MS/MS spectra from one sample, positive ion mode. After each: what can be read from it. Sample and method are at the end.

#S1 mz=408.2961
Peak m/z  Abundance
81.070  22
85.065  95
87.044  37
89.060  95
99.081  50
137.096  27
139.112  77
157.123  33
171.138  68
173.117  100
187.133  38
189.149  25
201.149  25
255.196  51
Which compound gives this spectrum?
Likely formula C20H38O7 ([M+NH4]+, ion C20H42NO7+). (p = 0.72). Retention 587 s.
Assigned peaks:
81.070 C6H9+
85.065 C5H9O+
87.044 C4H7O2+
89.060 C4H9O2+
99.081 C6H11O+
137.096 C9H13O+
139.112 C9H15O+
157.123 C9H17O2+
171.138 C10H19O2+
173.117 C9H17O3+
187.133 C10H19O3+
189.149 C10H21O3+
201.149 C11H21O3+

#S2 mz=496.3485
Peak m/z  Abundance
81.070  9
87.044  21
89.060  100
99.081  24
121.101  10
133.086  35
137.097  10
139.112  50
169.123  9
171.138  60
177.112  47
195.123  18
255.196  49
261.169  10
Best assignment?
Likely formula C24H46O9 ([M+NH4]+, ion C24H50NO9+). (p = 0.85). Retention 588 s.
Assigned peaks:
81.070 C6H9+
87.044 C4H7O2+
89.060 C4H9O2+
99.081 C6H11O+
121.101 C9H13+
133.086 C6H13O3+
137.097 C9H13O+
139.112 C9H15O+
169.123 C10H17O2+
171.138 C10H19O2+
177.112 C8H17O4+
195.123 C8H19O5+
255.196 C15H27O3+

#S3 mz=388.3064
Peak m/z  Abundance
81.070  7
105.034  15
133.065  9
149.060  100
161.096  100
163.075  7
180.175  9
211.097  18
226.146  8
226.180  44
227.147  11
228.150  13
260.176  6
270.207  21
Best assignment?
Best ion formula, uncertain: C21H42NO5+. The call may need more than this one scan. (p = 0.68). Retention 608 s.
Assigned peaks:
81.070 C6H9+
105.034 C7H5O+
133.065 C9H9O+
149.060 C9H9O2+
161.096 C11H13O+
163.075 C10H11O2+
180.175 C12H22N+
211.097 C11H15O4+
226.180 C13H24NO2+
270.207 C15H28NO3+

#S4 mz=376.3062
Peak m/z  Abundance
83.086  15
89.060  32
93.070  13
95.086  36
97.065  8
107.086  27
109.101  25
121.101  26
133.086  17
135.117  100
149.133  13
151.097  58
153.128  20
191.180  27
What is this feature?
Likely formula C20H38O5 ([M+NH4]+, ion C20H42NO5+). (p = 0.89). Retention 586 s.
Assigned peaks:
83.086 C6H11+
93.070 C7H9+
95.086 C7H11+
97.065 C6H9O+
107.086 C8H11+
109.101 C8H13+
121.101 C9H13+
135.117 C10H15+
149.133 C11H17+
151.097 C6H15O4+
153.128 C10H17O+
191.180 C14H23+

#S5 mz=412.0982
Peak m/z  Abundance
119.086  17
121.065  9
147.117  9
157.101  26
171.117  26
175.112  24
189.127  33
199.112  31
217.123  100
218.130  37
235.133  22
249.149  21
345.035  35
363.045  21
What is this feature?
Fragments with one fitting formula: 171.117 C13H15+, 157.101 C12H13+, 147.117 C11H15+, 121.065 C8H9O+, 119.086 C9H11+. Formula candidates: C19H23ClNO5S+ 0.30. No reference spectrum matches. Retention 606 s.

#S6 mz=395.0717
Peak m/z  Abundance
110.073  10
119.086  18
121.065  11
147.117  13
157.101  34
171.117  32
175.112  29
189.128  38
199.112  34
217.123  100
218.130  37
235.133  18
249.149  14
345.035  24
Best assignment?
Fragments with one fitting formula: 171.117 C13H15+, 157.101 C12H13+, 147.117 C11H15+, 121.065 C8H9O+, 119.086 C9H11+. Formula candidates: C19H20ClO5S+ 0.09. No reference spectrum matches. Retention 606 s.

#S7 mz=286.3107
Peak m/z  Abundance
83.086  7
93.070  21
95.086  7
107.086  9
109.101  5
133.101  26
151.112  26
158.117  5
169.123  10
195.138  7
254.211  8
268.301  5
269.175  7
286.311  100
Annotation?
Likely formula C18H39NO ([M+H]+, ion C18H40NO+). Retention 600 s.

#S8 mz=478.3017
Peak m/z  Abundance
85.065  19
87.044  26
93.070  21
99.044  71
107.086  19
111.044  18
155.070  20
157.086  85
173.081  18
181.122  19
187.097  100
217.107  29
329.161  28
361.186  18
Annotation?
Likely formula C23H40O9 ([M+NH4]+, ion C23H44NO9+). A better scan would help confirm this. (p = 0.80). Retention 602 s.
Assigned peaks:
85.065 C5H9O+
87.044 C4H7O2+
93.070 C7H9+
99.044 C5H7O2+
107.086 C8H11+
111.044 C6H7O2+
155.070 C8H11O3+
157.086 C8H13O3+
173.081 C8H13O4+
181.122 C11H17O2+
187.097 C9H15O4+
217.107 C10H17O5+
361.186 C17H29O8+

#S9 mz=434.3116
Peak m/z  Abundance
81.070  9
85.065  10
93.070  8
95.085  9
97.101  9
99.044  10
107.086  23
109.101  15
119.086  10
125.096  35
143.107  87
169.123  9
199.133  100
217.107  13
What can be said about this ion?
Likely formula C22H40O7 ([M+NH4]+, ion C22H44NO7+). (p = 0.88). Retention 597 s.
Assigned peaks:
81.070 C6H9+
85.065 C5H9O+
93.070 C7H9+
95.085 C7H11+
97.101 C7H13+
99.044 C5H7O2+
107.086 C8H11+
109.101 C8H13+
119.086 C9H11+
125.096 C8H13O+
143.107 C8H15O2+
169.123 C10H17O2+
199.133 C11H19O3+
217.107 C10H17O5+

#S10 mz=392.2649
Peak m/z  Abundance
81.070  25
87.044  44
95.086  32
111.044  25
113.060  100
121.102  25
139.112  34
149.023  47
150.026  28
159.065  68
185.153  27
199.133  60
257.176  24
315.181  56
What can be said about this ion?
Best ion formula, uncertain: C19H38NO7+. (p = 0.57). Retention 599 s.
Assigned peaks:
81.070 C6H9+
87.044 C4H7O2+
95.086 C7H11+
111.044 C6H7O2+
113.060 C6H9O2+
121.102 C9H13+
139.112 C9H15O+
149.023 C8H5O3+
159.065 C7H11O4+
185.153 C11H21O2+
199.133 C11H19O3+
257.176 C14H25O4+
315.181 C16H27O6+ loss of C3H11NO

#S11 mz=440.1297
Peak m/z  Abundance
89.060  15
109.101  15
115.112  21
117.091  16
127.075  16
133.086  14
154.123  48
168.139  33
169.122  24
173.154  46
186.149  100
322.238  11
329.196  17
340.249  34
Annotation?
Formula candidates: C18H22N3O10+ 0.59. The first would be C18H21N3O10 as [M+H]+. Assuming C18H22N3O10+: fragment formulas: 169.122 C10H17O2+, 168.139 C10H18NO+, 154.123 C9H16NO+, 133.086 C6H13O3+, 127.075 C7H11O2+, 117.091 C6H13O2+, 115.112 C7H15O+, 109.101 C8H13+, 89.060 C4H9O2+. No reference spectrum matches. Retention 608 s.

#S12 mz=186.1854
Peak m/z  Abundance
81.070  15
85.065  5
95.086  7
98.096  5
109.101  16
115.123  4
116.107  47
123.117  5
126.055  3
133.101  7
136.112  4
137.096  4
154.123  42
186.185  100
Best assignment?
Tentatively N-pentylhexanamide, CCCCCNC(=O)CCCCC or a related isomer (C11H23NO, [M+H]+). (p = 0.52). Retention 591 s.
Assigned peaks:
81.070 C6H9+
85.065 C5H9O+
95.086 C7H11+ loss of C4H13NO
98.096 C6H12N+ loss of C5H12O
109.101 C8H13+ loss of C3H11NO
116.107 C6H14NO+ loss of C5H10
123.117 C9H15+ loss of C2H9NO
186.185 C11H24NO+ precursor

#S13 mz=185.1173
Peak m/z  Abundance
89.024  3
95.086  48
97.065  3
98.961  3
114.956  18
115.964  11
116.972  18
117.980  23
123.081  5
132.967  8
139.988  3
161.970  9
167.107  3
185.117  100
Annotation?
Best ion formula, uncertain: C10H17O3+. A better scan would help confirm this. Retention 604 s.

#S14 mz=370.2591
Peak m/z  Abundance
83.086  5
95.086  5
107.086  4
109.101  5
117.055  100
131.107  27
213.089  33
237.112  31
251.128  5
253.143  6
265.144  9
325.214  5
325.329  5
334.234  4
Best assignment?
Best ion formula, uncertain: C20H36NO5+. A better scan would help confirm this. (p = 0.80). Retention 612 s.
Assigned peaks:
83.086 C6H11+
95.086 C7H11+
107.086 C8H11+
109.101 C8H13+
117.055 C5H9O3+
131.107 C7H15O2+
253.143 C14H21O4+

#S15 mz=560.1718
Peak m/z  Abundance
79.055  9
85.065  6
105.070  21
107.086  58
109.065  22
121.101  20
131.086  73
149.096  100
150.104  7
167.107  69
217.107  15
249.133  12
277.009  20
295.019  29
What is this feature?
Fragments with one fitting formula: 149.096 C10H13O+, 131.086 C10H11+, 121.101 C9H13+, 109.065 C7H9O+, 107.086 C8H11+, 105.070 C8H9+, 85.065 C5H9O+, 79.055 C6H7+. Formula candidates: C18H36NNaO15P+ 0.18; C22H30N3O14+ 0.13. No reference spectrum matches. Retention 601 s.

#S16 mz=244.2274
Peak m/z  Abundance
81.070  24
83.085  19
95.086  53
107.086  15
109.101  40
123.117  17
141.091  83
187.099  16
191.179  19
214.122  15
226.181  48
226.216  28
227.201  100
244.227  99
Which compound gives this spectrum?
Tentatively N-lauroylethanolamine, CCCCCCCCCCCC(=O)NCCO or a related isomer (C14H29NO2, [M+H]+). (p = 0.66). Retention 595 s.
Assigned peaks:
81.070 C6H9+
83.085 C6H11+
95.086 C7H11+
107.086 C8H11+
109.101 C8H13+
123.117 C9H15+
191.179 C14H23+ loss of 2 H2O + NH3
226.216 C14H28NO+ loss of H2O
227.201 C14H27O2+ loss of NH3
244.227 C14H30NO2+ precursor

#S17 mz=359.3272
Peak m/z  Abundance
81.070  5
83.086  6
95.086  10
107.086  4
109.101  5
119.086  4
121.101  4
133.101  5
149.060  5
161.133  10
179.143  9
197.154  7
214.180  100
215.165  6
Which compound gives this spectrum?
Best ion formula, uncertain: C20H43N2O3+. The call may need more than this one scan. (p = 0.64). Retention 602 s.
Assigned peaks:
81.070 C6H9+
83.086 C6H11+
95.086 C7H11+
107.086 C8H11+
109.101 C8H13+
121.101 C9H13+
133.101 C10H13+
161.133 C12H17+
179.143 C12H19O+
197.154 C12H21O2+
214.180 C12H24NO2+
215.165 C12H23O3+

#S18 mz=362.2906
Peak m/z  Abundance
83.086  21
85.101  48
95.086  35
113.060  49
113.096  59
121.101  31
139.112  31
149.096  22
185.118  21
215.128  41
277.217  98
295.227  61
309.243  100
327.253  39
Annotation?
Tentatively the lipid FA 18:1;O3 methyl ester (C19H36O5, [M+NH4]+). (p = 0.55). Retention 584 s.
Assigned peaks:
83.086 C6H11+
85.101 C6H13+
95.086 C7H11+
113.060 C6H9O2+
113.096 C7H13O+
121.101 C9H13+
139.112 C9H15O+
149.096 C10H13O+
185.118 C10H17O3+
277.217 C18H29O2+ loss of CH11NO3
295.227 C18H31O3+ loss of CH9NO2
309.243 C19H33O3+ loss of 2 H2O + NH3
327.253 C19H35O4+ loss of H2O + NH3

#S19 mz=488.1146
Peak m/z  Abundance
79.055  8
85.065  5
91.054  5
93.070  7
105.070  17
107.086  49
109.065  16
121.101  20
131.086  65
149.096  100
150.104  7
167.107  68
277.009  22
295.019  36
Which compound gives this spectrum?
Formula candidates: C18H22N3O13+ 0.65; C27H19FNO7+ 0.14. The first would be C18H21N3O13 as [M+H]+. Assuming C18H22N3O13+: fragments: 295.019 C11H7N2O8+, 167.107 C10H15O2+, 149.096 C10H13O+, 131.086 C10H11+, 121.101 C9H13+, 109.065 C7H9O+, 107.086 C8H11+, 105.070 C8H9+, 93.070 C7H9+, 91.054 C7H7+, 85.065 C5H9O+, 79.055 C6H7+. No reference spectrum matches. Retention 592 s.

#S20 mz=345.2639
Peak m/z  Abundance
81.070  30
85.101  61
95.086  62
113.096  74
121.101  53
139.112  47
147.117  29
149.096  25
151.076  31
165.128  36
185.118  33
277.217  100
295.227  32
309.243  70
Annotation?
Tentatively the lipid FA 18:1;O3 methyl ester (C19H36O5, [M+H]+). (p = 0.54). Retention 610 s.
Assigned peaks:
81.070 C6H9+
85.101 C6H13+
95.086 C7H11+
113.096 C7H13O+
121.101 C9H13+
139.112 C9H15O+
147.117 C11H15+
149.096 C10H13O+
151.076 C9H11O2+
165.128 C11H17O+
185.118 C10H17O3+
277.217 C18H29O2+ loss of CH8O3
295.227 C18H31O3+ loss of CH6O2
309.243 C19H33O3+ loss of 2 H2O

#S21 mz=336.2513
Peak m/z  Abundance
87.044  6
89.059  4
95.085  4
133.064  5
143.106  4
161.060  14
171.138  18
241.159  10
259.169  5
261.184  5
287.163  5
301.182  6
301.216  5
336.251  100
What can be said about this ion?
Best ion formula, uncertain: C18H35NNaO3+. Another ion of the same compound would help confirm this. (p = 0.81). Retention 602 s.
Assigned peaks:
87.044 C4H7O2+
95.085 C7H11+
133.064 C9H9O+
143.106 C8H15O2+
171.138 C10H19O2+
336.251 C18H35NNaO3+ precursor

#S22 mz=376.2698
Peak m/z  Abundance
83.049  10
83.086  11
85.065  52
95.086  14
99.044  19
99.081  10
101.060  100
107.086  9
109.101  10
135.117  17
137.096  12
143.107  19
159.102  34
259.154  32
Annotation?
Best ion formula, uncertain: C19H38NO6+. (p = 0.78). Retention 593 s.
Chance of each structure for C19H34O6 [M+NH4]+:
CCC1OC(=O)CC(O)C(C)C(O)C(C)CCC(=O)C(C)C(O)C1C 0.20
CCC1OC(=O)CC(O)C(C)C(O)C(C)CC(C)C(=O)CC(O)C1C 0.16
CC1CC(C)C(O)C(C)C(O)CC(=O)OC(C)C(C)C(O)C(C)C1=O 0.04
other 0.60
Assigned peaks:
83.049 C5H7O+
83.086 C6H11+
85.065 C5H9O+
95.086 C7H11+
99.044 C5H7O2+
99.081 C6H11O+
101.060 C5H9O2+
107.086 C8H11+
109.101 C8H13+
135.117 C10H15+
137.096 C9H13O+
143.107 C8H15O2+
159.102 C8H15O3+
259.154 C13H23O5+

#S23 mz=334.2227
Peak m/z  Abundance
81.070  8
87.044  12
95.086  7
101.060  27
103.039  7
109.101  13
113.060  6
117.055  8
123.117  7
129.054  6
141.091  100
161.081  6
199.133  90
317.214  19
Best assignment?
Likely formula C16H28O6 ([M+NH4]+, ion C16H32NO6+). (p = 0.81). Retention 605 s.
Assigned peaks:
81.070 C6H9+
87.044 C4H7O2+
95.086 C7H11+
101.060 C5H9O2+
103.039 C4H7O3+
109.101 C8H13+
113.060 C6H9O2+
117.055 C5H9O3+
123.117 C9H15+
129.054 C6H9O3+
141.091 C8H13O2+
161.081 C7H13O4+
199.133 C11H19O3+

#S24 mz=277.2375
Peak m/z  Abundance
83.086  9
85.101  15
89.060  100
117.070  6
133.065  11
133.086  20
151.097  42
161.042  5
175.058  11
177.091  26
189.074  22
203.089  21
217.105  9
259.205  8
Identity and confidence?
Likely formula C15H32O4 ([M+H]+, ion C15H33O4+). A better scan would help confirm this. (p = 0.93). Retention 607 s.
Chance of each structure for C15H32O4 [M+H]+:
2-[2-(2-nonoxyethoxy)ethoxy]ethanol, CCCCCCCCCOCCOCCOCCO 0.15
other 0.85
Assigned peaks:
83.086 C6H11+
85.101 C6H13+
151.097 C6H15O4+

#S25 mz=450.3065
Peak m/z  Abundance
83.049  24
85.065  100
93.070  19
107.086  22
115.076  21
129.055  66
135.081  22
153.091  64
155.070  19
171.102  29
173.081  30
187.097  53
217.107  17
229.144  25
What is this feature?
Best ion formula, uncertain: C22H44NO8+. (p = 0.76). Retention 594 s.
Assigned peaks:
83.049 C5H7O+
85.065 C5H9O+
93.070 C7H9+
107.086 C8H11+
115.076 C6H11O2+
129.055 C6H9O3+
135.081 C9H11O+
153.091 C9H13O2+
155.070 C8H11O3+
171.102 C9H15O3+
173.081 C8H13O4+
187.097 C9H15O4+
217.107 C10H17O5+
229.144 C12H21O4+

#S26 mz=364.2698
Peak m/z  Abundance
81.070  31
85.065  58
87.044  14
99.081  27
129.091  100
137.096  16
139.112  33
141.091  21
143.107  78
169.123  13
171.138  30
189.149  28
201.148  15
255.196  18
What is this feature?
Best ion formula, uncertain: C18H38NO6+. (p = 0.78). Retention 586 s.
Assigned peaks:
81.070 C6H9+
85.065 C5H9O+
87.044 C4H7O2+
99.081 C6H11O+
129.091 C7H13O2+
137.096 C9H13O+
139.112 C9H15O+
141.091 C8H13O2+
143.107 C8H15O2+
169.123 C10H17O2+
171.138 C10H19O2+
189.149 C10H21O3+
201.148 C11H21O3+
255.196 C15H27O3+

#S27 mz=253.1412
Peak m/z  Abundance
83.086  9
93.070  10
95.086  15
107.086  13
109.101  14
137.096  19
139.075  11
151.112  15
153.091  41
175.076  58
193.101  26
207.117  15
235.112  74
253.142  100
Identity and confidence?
Likely formula C12H22O4 ([M+Na]+, ion C12H22NaO4+). (p = 0.76). Retention 593 s.
Assigned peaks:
83.086 C6H11+
93.070 C7H9+
95.086 C7H11+
107.086 C8H11+
109.101 C8H13+
137.096 C9H13O+
139.075 C8H11O2+
151.112 C10H15O+
153.091 C9H13O2+
253.142 C12H22NaO4+ precursor

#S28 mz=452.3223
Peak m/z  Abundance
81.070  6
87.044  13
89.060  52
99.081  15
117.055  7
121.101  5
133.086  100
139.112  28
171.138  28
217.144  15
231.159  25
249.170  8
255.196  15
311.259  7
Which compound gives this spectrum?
Likely formula C22H42O8 ([M+NH4]+, ion C22H46NO8+). (p = 0.83). Retention 588 s.
Assigned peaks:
81.070 C6H9+
87.044 C4H7O2+
89.060 C4H9O2+
99.081 C6H11O+
117.055 C5H9O3+
121.101 C9H13+
133.086 C6H13O3+
139.112 C9H15O+
171.138 C10H19O2+
217.144 C11H21O4+
231.159 C12H23O4+
249.170 C12H25O5+
311.259 C19H35O3+

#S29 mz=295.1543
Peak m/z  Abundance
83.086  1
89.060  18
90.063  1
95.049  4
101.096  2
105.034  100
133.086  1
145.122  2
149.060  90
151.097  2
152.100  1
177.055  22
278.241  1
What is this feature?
Tentatively 2-(2-butoxyethoxy)ethyl 2-oxo-2-phenylacetate, CCCCOCCOCCOC(=O)C(=O)c1ccccc1 or a related isomer (C16H22O5, [M+H]+). Class: Benzene and substituted derivatives. (p = 0.51). Retention 605 s.
Chance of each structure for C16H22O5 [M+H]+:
2-(2-butoxyethoxy)ethyl 2-oxo-2-phenylacetate, CCCCOCCOCCOC(=O)C(=O)c1ccccc1 0.35
other 0.65
Assigned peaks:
89.060 C4H9O2+
105.034 C7H5O+
149.060 C9H9O2+
177.055 C10H9O3+

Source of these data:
Source given for the study: environmental samples
Acquired on: Q Exactive
Material: reef water dissolved organic matter
Setting: coral reef
Dataset: Moorea2021 Diel PearlJam Recharge
Keywords: Coral reefs, DOM
